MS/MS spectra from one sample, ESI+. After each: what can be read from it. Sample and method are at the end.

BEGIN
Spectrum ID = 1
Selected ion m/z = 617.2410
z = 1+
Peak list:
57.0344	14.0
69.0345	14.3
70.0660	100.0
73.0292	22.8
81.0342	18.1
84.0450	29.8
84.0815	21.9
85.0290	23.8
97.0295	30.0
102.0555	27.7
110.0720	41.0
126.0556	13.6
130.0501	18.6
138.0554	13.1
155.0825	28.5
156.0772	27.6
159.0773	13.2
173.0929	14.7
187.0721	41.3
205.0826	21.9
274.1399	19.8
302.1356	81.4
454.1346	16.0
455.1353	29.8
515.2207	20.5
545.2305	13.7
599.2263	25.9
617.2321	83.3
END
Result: Fragments with one fitting formula: 173.0929 C7H13N2O3+, 159.0773 C6H11N2O3+, 156.0772 C6H10N3O2+, 155.0825 C7H11N2O2+, 138.0554 C7H8NO2+, 130.0501 C5H8NO3+, 126.0556 C6H8NO2+, 110.0720 C5H8N3+, 102.0555 C4H8NO2+, 85.0290 C4H5O2+, 84.0815 C5H10N+, 84.0450 C4H6NO+, 81.0342 C5H5O+, 73.0292 C3H5O2+, 70.0660 C4H8N+. No confident formula. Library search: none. Elutes at 5.4 min.

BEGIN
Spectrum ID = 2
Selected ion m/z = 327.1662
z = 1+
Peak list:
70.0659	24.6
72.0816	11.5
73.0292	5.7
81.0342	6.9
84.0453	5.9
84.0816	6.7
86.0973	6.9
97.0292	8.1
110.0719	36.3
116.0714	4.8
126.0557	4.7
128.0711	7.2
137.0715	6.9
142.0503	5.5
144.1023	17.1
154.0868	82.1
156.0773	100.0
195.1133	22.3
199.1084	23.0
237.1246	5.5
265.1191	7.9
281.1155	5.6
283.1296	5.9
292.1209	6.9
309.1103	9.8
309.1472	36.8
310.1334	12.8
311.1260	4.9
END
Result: Fragments with one fitting formula: 156.0773 C6H10N3O2+, 154.0868 C8H12NO2+, 144.1023 C7H14NO2+, 142.0503 C6H8NO3+, 137.0715 C7H9N2O+, 128.0711 C6H10NO2+, 110.0719 C5H8N3+, 97.0292 C5H5O2+, 86.0973 C5H12N+, 84.0816 C5H10N+, 84.0453 C4H6NO+, 81.0342 C5H5O+, 73.0292 C3H5O2+, 72.0816 C4H10N+, 70.0659 C4H8N+. No confident formula. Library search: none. Elutes at 5.4 min.

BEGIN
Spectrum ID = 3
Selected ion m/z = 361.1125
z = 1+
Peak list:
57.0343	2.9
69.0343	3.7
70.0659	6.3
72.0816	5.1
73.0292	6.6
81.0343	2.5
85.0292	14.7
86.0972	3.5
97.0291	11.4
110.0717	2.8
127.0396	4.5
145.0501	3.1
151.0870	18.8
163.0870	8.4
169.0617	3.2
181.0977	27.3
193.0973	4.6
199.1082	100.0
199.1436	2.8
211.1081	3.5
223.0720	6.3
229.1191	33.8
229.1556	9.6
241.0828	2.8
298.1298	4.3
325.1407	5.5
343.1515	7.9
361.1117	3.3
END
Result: Best ion formula, uncertain: C15H21O10+. This spectrum alone may not be enough to confirm it. Much of the strong signal is not assigned to this ion. Elutes at 5.4 min.

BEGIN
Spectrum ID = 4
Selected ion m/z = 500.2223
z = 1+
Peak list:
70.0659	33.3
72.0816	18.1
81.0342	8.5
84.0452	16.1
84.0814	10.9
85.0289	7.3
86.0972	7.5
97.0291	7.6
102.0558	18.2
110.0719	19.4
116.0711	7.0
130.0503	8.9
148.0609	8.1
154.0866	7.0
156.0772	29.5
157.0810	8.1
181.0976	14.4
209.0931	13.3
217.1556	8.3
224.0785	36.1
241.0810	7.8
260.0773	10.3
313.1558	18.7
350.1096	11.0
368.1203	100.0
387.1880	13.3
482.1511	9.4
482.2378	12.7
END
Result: Fragments with one fitting formula: 156.0772 C6H10N3O2+, 130.0503 C5H8NO3+, 116.0711 C5H10NO2+, 110.0719 C5H8N3+, 102.0558 C4H8NO2+, 97.0291 C5H5O2+, 86.0972 C5H12N+, 85.0289 C4H5O2+, 84.0814 C5H10N+, 84.0452 C4H6NO+, 81.0342 C5H5O+, 72.0816 C4H10N+, 70.0659 C4H8N+. No confident formula. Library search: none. Elutes at 5.4 min.

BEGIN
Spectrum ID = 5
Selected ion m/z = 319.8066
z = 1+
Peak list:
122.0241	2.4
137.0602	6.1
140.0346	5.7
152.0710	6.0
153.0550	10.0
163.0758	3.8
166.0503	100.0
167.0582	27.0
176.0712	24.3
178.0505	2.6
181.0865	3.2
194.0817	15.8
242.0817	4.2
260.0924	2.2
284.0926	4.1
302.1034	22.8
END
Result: No confident formula. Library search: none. Elutes at 5.4 min.

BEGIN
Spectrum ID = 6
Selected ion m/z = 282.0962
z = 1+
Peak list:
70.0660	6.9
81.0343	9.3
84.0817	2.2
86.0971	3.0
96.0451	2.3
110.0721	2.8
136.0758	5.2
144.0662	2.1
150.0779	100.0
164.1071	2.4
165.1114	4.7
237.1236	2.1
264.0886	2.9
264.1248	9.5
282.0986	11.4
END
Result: Fragments with one fitting formula: 150.0779 C6H8N5+, 81.0343 C5H5O+, 70.0660 C4H8N+. No confident formula. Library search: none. Elutes at 5.5 min.

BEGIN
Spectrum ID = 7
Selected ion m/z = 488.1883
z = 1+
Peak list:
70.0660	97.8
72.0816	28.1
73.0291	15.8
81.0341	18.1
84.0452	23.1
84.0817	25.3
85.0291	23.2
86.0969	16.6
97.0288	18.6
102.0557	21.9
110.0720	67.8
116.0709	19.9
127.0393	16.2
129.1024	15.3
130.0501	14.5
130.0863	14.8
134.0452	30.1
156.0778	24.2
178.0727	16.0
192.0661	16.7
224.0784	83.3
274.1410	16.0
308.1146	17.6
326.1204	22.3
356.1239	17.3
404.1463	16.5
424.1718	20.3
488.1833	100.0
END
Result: Fragments with one fitting formula: 156.0778 C6H10N3O2+, 130.0501 C5H8NO3+, 127.0393 C6H7O3+, 116.0709 C5H10NO2+, 110.0720 C5H8N3+, 102.0557 C4H8NO2+, 97.0288 C5H5O2+, 86.0969 C5H12N+, 85.0291 C4H5O2+, 84.0817 C5H10N+, 84.0452 C4H6NO+, 81.0341 C5H5O+, 73.0291 C3H5O2+, 72.0816 C4H10N+, 70.0660 C4H8N+. Ranked ion formulas (unconfirmed): C20H30N3O11+ (100% of fragment height). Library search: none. Elutes at 5.5 min.

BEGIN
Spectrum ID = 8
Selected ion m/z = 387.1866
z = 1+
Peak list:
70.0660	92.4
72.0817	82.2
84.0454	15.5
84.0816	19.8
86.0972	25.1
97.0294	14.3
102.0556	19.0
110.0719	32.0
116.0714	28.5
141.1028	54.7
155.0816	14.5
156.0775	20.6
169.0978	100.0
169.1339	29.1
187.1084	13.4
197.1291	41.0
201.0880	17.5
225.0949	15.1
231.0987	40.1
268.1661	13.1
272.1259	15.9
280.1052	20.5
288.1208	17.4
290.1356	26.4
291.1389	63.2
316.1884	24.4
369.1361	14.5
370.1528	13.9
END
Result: Fragments with one fitting formula: 169.0978 C8H13N2O2+, 156.0775 C6H10N3O2+, 141.1028 C7H13N2O+, 116.0714 C5H10NO2+, 110.0719 C5H8N3+, 102.0556 C4H8NO2+, 97.0294 C5H5O2+, 86.0972 C5H12N+, 84.0816 C5H10N+, 84.0454 C4H6NO+, 72.0817 C4H10N+, 70.0660 C4H8N+. Ranked ion formulas (unconfirmed): C16H27N4O7+ (89% of fragment height). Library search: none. Elutes at 5.5 min.

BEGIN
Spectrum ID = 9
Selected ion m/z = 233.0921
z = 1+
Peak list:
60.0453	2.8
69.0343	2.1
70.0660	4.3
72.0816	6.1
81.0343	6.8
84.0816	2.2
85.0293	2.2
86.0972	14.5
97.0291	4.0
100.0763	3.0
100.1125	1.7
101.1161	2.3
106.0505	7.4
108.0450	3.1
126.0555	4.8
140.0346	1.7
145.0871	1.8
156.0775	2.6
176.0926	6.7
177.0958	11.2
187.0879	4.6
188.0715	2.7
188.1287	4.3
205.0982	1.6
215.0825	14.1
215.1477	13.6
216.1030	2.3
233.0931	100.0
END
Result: Ion formula C12H13N2O3+; adduct and structure open. Elutes at 5.5 min.

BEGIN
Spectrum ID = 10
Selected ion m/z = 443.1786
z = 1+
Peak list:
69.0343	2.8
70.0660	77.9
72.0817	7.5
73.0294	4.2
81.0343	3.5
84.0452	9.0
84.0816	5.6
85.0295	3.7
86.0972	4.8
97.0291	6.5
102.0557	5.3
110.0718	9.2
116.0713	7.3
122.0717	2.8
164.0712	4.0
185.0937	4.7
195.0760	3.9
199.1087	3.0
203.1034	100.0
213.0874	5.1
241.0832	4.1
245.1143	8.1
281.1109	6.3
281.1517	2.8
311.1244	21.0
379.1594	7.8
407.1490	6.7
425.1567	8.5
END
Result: Fragments with one fitting formula: 116.0713 C5H10NO2+, 110.0718 C5H8N3+, 102.0557 C4H8NO2+, 97.0291 C5H5O2+, 84.0816 C5H10N+, 84.0452 C4H6NO+, 72.0817 C4H10N+, 70.0660 C4H8N+. No confident formula. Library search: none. Elutes at 5.6 min.

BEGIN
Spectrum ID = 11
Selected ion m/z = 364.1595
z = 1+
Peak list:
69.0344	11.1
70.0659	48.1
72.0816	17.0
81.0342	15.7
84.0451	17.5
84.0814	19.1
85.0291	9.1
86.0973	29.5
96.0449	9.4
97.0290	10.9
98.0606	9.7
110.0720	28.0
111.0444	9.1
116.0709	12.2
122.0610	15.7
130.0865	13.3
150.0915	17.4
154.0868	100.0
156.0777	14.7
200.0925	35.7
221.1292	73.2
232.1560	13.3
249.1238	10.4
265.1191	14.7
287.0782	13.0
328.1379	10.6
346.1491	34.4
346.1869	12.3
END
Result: Fragments with one fitting formula: 156.0777 C6H10N3O2+, 154.0868 C8H12NO2+, 122.0610 C7H8NO+, 116.0709 C5H10NO2+, 111.0444 C6H7O2+, 110.0720 C5H8N3+, 98.0606 C5H8NO+, 97.0290 C5H5O2+, 96.0449 C5H6NO+, 86.0973 C5H12N+, 85.0291 C4H5O2+, 84.0814 C5H10N+, 84.0451 C4H6NO+, 81.0342 C5H5O+, 72.0816 C4H10N+, 70.0659 C4H8N+, 69.0344 C4H5O+. Ranked ion formulas (unconfirmed): C14H23N5NaO5+ (96% of fragment height). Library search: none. Elutes at 5.6 min.

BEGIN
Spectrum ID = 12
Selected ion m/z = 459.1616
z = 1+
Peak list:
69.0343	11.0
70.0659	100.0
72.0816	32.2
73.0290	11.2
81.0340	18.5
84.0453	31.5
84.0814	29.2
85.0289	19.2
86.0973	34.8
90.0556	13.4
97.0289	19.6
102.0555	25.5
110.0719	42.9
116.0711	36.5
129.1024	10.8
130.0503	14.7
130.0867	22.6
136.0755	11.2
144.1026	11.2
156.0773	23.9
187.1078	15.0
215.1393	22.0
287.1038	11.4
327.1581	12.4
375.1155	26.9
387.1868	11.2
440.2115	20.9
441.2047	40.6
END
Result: Best ion formula, uncertain: C19H27N2O11+. Another ion of the same compound would help confirm this. Confidence 0.55. Elutes at 5.6 min.
Peaks:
  215.1393 = C10H19N2O3+
  187.1078 = C8H15N2O3+
  144.1026 = C7H14NO2+
  136.0755 = C8H10NO+
  130.0867 = C6H12NO2+
  130.0503 = C5H8NO3+
  129.1024 = C6H13N2O+
  116.0711 = C5H10NO2+
  102.0555 = C4H8NO2+
  97.0289 = C5H5O2+
  90.0556 = C3H8NO2+
  86.0973 = C5H12N+
  85.0289 = C4H5O2+
  84.0814 = C5H10N+
  84.0453 = C4H6NO+
  81.0340 = C5H5O+
  73.0290 = C3H5O2+
  72.0816 = C4H10N+
  70.0659 = C4H8N+
  69.0343 = C4H5O+

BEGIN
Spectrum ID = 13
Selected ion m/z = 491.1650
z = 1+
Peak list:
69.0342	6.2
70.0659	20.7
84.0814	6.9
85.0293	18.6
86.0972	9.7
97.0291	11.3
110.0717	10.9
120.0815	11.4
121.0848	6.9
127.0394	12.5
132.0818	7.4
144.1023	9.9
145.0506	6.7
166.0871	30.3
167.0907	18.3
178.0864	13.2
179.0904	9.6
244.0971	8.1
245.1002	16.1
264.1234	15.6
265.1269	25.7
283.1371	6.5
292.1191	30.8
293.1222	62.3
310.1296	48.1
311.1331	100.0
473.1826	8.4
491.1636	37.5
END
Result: Fragments with one fitting formula: 144.1023 C7H14NO2+, 132.0818 C9H10N+, 127.0394 C6H7O3+, 120.0815 C8H10N+, 110.0717 C5H8N3+, 97.0291 C5H5O2+, 86.0972 C5H12N+, 85.0293 C4H5O2+, 84.0814 C5H10N+, 70.0659 C4H8N+, 69.0342 C4H5O+. No confident formula. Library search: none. Elutes at 5.6 min.

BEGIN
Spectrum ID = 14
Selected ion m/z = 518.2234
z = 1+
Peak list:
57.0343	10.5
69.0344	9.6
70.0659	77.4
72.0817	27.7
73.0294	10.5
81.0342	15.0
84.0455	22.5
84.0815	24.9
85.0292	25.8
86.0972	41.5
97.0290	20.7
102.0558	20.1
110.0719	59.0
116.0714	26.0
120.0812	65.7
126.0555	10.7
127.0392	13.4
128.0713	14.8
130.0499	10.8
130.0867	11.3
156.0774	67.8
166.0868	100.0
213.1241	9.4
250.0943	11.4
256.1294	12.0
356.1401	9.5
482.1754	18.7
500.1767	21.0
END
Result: Fragments with one fitting formula: 156.0774 C6H10N3O2+, 130.0867 C6H12NO2+, 130.0499 C5H8NO3+, 128.0713 C6H10NO2+, 126.0555 C6H8NO2+, 120.0812 C8H10N+, 116.0714 C5H10NO2+, 110.0719 C5H8N3+, 102.0558 C4H8NO2+, 97.0290 C5H5O2+, 86.0972 C5H12N+, 85.0292 C4H5O2+, 84.0815 C5H10N+, 81.0342 C5H5O+, 73.0294 C3H5O2+, 72.0817 C4H10N+, 70.0659 C4H8N+, 69.0344 C4H5O+, 57.0343 C3H5O+. No confident formula. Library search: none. Elutes at 5.6 min.

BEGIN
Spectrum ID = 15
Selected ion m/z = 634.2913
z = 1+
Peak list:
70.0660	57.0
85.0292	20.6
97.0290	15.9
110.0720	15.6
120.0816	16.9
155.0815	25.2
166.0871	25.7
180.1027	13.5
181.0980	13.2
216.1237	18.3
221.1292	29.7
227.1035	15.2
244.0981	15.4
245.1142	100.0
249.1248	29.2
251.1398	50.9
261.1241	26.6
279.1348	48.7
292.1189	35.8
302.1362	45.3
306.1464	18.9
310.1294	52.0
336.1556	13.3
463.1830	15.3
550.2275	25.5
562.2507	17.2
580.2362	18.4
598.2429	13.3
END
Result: Fragments with one fitting formula: 120.0816 C8H10N+, 110.0720 C5H8N3+, 97.0290 C5H5O2+, 85.0292 C4H5O2+, 70.0660 C4H8N+. Ranked ion formulas (unconfirmed): C38H40N3O6+ (96% of fragment height). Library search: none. Elutes at 5.6 min.

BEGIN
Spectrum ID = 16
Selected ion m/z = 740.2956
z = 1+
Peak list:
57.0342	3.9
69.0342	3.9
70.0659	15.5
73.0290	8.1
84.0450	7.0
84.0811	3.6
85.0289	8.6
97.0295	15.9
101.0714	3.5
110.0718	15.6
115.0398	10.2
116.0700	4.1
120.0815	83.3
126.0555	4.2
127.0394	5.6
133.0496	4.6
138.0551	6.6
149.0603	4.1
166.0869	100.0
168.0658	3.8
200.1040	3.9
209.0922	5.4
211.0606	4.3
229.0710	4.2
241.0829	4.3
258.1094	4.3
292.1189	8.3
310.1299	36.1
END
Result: Fragments with one fitting formula: 127.0394 C6H7O3+, 120.0815 C8H10N+, 115.0398 C5H7O3+, 110.0718 C5H8N3+, 97.0295 C5H5O2+, 85.0289 C4H5O2+, 84.0450 C4H6NO+, 73.0290 C3H5O2+, 70.0659 C4H8N+. No confident formula. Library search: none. Elutes at 5.7 min.

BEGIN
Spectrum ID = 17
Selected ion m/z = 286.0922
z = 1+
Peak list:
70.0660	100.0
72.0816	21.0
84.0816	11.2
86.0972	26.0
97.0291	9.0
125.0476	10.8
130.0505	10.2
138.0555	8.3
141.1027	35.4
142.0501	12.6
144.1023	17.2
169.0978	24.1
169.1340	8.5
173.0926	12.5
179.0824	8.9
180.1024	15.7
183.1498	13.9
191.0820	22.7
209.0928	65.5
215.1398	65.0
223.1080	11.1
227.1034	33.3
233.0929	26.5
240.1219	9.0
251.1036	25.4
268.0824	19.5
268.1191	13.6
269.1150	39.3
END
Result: Best ion formula, uncertain: C12H16NO7+. May be an in-source fragment. Much of the strong signal is not assigned to this ion. Elutes at 5.7 min.

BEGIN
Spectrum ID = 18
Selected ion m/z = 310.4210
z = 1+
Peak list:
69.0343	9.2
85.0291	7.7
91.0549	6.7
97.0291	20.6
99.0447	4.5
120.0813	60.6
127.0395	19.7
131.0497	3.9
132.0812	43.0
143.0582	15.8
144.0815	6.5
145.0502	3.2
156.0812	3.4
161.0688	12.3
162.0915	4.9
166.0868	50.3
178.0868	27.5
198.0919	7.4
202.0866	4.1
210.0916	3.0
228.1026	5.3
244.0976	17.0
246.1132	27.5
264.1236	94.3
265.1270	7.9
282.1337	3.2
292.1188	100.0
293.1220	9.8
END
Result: Fragments with one fitting formula: 97.0291 C5H5O2+, 91.0549 C7H7+, 85.0291 C4H5O2+, 69.0343 C4H5O+. No confident formula. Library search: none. Elutes at 5.7 min.

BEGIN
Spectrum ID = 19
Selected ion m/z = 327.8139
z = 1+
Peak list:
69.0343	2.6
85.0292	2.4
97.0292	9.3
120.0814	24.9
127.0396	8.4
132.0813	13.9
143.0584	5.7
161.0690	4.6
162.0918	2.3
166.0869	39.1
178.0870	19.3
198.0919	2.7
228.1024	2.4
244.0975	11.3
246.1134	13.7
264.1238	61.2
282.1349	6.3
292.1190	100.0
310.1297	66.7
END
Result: Fragments with one fitting formula: 127.0396 C6H7O3+, 120.0814 C8H10N+, 97.0292 C5H5O2+. No confident formula. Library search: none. Elutes at 5.7 min.

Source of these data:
Source given for the study: cereal vinegar sediment (food)
Acquired on: Q Exactive HF-X
Preparation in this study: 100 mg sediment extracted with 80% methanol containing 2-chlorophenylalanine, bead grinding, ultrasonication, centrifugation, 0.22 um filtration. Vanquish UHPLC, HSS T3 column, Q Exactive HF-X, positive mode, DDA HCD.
Method: positive mode, HSS T3, Q Exactive HF-X
Extract: 80% methanol
Material: cereal vinegar sediment
Data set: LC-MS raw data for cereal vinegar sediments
